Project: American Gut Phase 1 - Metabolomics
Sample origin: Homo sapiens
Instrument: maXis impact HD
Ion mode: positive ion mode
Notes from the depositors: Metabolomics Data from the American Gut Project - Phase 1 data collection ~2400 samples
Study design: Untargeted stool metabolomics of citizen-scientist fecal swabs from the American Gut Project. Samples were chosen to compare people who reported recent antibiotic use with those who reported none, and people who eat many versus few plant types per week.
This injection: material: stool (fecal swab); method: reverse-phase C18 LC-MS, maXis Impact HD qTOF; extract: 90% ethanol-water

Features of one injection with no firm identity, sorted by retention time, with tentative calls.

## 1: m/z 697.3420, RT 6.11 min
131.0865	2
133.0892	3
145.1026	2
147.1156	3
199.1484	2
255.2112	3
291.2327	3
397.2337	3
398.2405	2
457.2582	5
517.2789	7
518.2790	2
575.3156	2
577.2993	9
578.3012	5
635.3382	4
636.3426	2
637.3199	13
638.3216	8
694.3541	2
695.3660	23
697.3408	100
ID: Best ion formula, uncertain: C33H54NaO14+. This scan alone may not settle the call.

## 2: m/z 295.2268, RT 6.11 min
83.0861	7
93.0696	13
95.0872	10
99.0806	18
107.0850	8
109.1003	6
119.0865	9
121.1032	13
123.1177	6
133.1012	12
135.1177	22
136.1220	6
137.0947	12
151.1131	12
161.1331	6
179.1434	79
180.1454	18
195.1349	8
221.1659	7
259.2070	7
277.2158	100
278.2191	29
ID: Ion formula C18H31O3+; adduct and structure open. This scan alone may not settle the call.

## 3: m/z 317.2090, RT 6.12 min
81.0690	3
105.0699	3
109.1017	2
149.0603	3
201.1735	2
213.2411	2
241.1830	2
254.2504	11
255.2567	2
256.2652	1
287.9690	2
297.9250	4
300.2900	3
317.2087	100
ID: Small ions: 109.1017 C8H13+, 105.0699 C8H9+, 81.0690 C6H9+.

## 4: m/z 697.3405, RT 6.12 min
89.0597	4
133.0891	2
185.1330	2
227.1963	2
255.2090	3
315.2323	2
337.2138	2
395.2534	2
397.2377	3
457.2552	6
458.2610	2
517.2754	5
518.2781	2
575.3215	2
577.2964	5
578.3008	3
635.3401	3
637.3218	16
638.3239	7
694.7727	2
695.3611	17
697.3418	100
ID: Best ion formula, uncertain: C33H54NaO14+. This scan alone may not settle the call.

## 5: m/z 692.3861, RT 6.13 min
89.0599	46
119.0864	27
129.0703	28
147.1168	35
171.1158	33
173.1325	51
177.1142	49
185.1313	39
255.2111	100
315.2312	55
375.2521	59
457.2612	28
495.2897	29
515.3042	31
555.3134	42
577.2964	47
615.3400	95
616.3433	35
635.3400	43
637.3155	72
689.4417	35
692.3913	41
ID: Best ion formula, uncertain: C33H58NO14+. This scan alone may not settle the call.

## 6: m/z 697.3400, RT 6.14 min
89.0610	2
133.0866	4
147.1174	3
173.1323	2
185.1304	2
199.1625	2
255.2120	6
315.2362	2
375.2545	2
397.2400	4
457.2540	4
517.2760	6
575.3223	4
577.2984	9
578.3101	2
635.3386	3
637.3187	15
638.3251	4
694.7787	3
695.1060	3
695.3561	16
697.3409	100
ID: Best ion formula, uncertain: C33H54NaO14+. This scan alone may not settle the call.

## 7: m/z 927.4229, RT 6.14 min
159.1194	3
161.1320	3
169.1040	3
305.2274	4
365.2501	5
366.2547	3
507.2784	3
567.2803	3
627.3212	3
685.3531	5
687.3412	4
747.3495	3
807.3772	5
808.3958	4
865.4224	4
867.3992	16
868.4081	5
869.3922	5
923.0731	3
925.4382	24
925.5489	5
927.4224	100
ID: Best ion formula, uncertain: C43H68NaO20+. This scan alone may not settle the call.

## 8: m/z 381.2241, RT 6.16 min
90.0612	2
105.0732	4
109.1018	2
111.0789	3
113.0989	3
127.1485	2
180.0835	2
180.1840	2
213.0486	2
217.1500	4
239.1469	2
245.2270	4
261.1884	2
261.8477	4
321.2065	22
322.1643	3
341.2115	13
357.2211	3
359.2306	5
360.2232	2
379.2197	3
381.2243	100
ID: Best ion formula, uncertain: C19H34NaO6+. This scan alone may not settle the call.

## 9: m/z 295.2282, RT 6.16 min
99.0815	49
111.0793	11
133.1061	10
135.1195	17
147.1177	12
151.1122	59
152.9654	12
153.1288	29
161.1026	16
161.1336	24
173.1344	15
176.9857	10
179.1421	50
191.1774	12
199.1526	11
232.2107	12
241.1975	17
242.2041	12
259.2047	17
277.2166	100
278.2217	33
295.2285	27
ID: Ion formula C18H31O3+; adduct and structure open.

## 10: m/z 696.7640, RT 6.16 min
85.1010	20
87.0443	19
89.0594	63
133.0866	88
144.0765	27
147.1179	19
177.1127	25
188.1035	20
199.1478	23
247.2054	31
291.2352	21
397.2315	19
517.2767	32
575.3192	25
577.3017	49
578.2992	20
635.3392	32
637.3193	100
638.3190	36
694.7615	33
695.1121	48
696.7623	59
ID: Small ions: 89.0594 C4H9O2+, 87.0443 C4H7O2+, 85.1010 C6H13+. Commonly read as 89.0594 (polyethylene glycol unit), though other structures fit.

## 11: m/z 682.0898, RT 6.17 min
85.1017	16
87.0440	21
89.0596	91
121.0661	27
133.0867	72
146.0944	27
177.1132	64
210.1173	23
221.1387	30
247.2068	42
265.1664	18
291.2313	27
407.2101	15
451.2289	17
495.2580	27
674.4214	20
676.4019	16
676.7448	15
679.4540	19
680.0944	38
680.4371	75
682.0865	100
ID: Small ions: 89.0596 C4H9O2+, 87.0440 C4H7O2+, 85.1017 C6H13+. Commonly read as 89.0596 (polyethylene glycol unit), though other structures fit.

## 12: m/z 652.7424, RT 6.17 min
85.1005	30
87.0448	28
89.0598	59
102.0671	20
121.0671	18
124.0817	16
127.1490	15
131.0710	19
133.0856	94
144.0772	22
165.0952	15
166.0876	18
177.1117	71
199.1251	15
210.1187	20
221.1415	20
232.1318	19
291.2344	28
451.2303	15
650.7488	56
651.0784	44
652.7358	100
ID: Small ions: 89.0598 C4H9O2+, 87.0448 C4H7O2+, 85.1005 C6H13+. Commonly read as 89.0598 (polyethylene glycol unit), though other structures fit.

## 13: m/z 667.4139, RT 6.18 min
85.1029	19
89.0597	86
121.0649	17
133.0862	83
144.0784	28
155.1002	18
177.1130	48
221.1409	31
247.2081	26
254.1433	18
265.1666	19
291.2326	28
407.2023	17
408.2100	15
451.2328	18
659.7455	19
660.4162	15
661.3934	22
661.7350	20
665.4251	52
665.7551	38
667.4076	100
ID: Small ions: 121.0649 C8H9O+, 89.0597 C4H9O2+. Commonly read as 89.0597 (polyethylene glycol unit), though other structures fit.

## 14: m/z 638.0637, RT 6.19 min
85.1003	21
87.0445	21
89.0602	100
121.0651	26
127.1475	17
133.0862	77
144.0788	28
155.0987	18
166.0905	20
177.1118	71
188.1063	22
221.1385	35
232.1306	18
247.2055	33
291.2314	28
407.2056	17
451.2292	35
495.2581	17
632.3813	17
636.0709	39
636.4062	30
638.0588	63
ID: Small ions: 121.0651 C8H9O+, 89.0602 C4H9O2+, 85.1003 C6H13+. Commonly read as 89.0602 (polyethylene glycol unit), though other structures fit.

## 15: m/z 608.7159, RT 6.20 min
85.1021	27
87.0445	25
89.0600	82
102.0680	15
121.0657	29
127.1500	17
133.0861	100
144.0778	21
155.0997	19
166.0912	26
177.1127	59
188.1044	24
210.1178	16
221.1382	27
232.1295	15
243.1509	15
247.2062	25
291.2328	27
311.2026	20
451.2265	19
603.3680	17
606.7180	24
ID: Small ions: 89.0600 C4H9O2+, 87.0445 C4H7O2+. Commonly read as 89.0600 (polyethylene glycol unit), though other structures fit.

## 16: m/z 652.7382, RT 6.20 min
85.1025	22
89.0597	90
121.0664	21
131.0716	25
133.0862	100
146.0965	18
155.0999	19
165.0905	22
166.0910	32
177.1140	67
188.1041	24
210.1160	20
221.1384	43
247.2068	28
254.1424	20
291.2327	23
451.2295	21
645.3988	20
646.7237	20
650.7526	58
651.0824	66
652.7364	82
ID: Small ions: 146.0965 C10H12N+, 89.0597 C4H9O2+. Commonly read as 89.0597 (polyethylene glycol unit), though other structures fit.

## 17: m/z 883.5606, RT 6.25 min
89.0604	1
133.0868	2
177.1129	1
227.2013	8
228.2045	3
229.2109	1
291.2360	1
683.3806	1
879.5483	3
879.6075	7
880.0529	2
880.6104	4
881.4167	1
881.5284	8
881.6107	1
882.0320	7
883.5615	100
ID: [M+Na]+ of C42H84O17; a weak lead is CCCCCCCCCCCC(=O)OCCOCCOCCOCCOCCOCCOCCOCCOCCOCCOCCOCCOCCOCCOCCO or something close to it.

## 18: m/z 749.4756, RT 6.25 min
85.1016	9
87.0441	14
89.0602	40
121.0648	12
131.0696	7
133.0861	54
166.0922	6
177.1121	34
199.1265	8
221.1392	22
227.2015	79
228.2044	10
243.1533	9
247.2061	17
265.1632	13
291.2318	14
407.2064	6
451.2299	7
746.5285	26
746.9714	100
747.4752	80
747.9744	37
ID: Small ions: 121.0648 C8H9O+, 89.0602 C4H9O2+, 87.0441 C4H7O2+. Commonly read as 89.0602 (polyethylene glycol unit), though other structures fit.

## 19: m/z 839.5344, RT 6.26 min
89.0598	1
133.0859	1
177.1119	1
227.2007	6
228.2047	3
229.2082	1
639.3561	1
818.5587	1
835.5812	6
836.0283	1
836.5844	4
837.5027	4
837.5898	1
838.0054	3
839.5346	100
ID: [M+Na]+ of C40H80O16; a weak lead is CCCCCCCCCCCC(=O)OCCOCCOCCOCCOCCOCCOCCOCCOCCOCCOCCOCCOCCOCCO or something close to it.

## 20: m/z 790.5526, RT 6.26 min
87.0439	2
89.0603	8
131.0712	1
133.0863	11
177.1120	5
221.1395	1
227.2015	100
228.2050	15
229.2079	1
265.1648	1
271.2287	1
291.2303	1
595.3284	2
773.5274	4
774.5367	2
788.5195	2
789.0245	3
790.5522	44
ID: Likely CCCCCCCCCCCC(=O)OCCOCCOCCOCCOCCOCCOCCOCCOCCOCCOCCOCCOCCO or a close isomer (C38H76O15, [M+NH4]+).
Possible structures for C38H76O15 [M+NH4]+ (probability): CCCCCCCCCCCC(=O)OCCOCCOCCOCCOCCOCCOCCOCCOCCOCCOCCOCCOCCO, p=74%; other, p=26%

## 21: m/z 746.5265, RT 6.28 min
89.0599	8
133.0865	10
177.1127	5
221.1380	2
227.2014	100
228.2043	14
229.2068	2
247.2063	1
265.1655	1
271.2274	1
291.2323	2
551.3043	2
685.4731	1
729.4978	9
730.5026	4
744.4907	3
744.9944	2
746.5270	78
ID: Likely CCCCCCCCCCCC(=O)OCCOCCOCCOCCOCCOCCOCCOCCOCCOCCOCCOCCO or a close isomer (C36H72O14, [M+NH4]+). Likely class: Fatty Acyls.
Possible structures for C36H72O14 [M+NH4]+ (probability): CCCCCCCCCCCC(=O)OCCOCCOCCOCCOCCOCCOCCOCCOCCOCCOCCOCCO, p=72%; other, p=28%

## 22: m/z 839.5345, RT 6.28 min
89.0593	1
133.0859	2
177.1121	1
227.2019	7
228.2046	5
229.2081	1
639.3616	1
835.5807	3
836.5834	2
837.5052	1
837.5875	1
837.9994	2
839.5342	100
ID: Best ion formula, uncertain: C40H80NaO16+.
